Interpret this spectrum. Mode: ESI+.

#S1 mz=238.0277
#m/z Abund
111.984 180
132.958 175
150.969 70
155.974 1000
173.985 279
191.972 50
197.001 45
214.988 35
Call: Likely inorganic or metal-containing ion. Estimated probability 0.80. RT 14.4 min.

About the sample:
Sample origin: Slackia equolifaciens
Mass spectrometer: Q Exactive
Setting: anaerobic
Method: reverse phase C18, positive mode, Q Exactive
Material: bacterial culture
Medium: PBS 1x enriched with chemical compounds
Extract: methanol-water 1:1
Time: 72 h
Title: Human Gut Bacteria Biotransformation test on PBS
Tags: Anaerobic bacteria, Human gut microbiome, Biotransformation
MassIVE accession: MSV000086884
